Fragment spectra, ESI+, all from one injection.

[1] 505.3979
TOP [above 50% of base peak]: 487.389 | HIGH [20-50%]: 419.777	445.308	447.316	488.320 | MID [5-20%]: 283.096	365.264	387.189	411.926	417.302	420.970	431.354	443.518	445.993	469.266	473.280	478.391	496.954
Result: Best ion formula, uncertain: C30H53N2O4+. It comes off at 79.9 min.

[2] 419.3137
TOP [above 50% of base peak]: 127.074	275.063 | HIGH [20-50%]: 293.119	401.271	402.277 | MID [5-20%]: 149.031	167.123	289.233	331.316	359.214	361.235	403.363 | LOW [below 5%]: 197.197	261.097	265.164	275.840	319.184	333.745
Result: Best ion formula, uncertain: C26H43O4+. Much of the strong signal is not assigned to this ion. It comes off at 80.0 min.

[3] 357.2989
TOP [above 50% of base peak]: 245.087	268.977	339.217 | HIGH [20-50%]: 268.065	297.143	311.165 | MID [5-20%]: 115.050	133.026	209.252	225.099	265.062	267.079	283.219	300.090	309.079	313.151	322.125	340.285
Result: Best ion formula, uncertain: C21H41O4+. A better scan would help confirm this. Much of the strong signal is not assigned to this ion. It comes off at 80.0 min.

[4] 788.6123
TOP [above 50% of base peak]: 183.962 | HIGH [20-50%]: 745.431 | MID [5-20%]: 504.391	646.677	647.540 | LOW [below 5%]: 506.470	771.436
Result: Best ion formula, uncertain: C44H87NO8P+. It comes off at 79.9 min.

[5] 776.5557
TOP [above 50% of base peak]: 392.352 [C25H46NO2+] | HIGH [20-50%]: 385.253 [C28H33O+]	758.614 | MID [5-20%]: 635.536	678.694	732.600	733.655 | LOW [below 5%]: 734.392	759.889
Result: A weak lead: PE O-40:7, C45H78NO7P, [M+H]+. Estimated probability 0.57. It comes off at 80.0 min.

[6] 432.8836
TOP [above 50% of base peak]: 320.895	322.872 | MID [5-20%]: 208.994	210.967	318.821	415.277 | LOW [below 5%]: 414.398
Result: Reads as inorganic or metal-containing ion. A better scan would help confirm this. Estimated probability 0.78. It comes off at 79.9 min.

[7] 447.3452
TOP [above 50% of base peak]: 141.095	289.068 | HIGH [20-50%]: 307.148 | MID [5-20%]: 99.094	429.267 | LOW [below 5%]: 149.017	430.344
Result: Best ion formula, uncertain: C28H47O4+. A better scan would help confirm this. Much of the strong signal is not assigned to this ion. It comes off at 79.8 min.

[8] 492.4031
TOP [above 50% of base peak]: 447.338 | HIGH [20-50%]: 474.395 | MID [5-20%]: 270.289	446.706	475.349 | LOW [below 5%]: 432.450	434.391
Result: Best ion formula, uncertain: C30H54NO4+. It comes off at 79.9 min.

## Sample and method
Sample origin: Mus musculus
Mass spectrometer: LTQ Orbitrap Velos
Preparation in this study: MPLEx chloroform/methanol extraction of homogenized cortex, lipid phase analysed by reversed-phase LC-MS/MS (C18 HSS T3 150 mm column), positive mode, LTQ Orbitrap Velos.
Sample: strain: C57BL/6J; extract: MPLEx chloroform/methanol, lipid phase; time: 6 days; material: brain cortex; method: LC-MS/MS lipidomics, positive mode, C18 150 mm; treatment: mock (PBS)
Title: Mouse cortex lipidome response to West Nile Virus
Keywords: omics, lipidomics, WNV
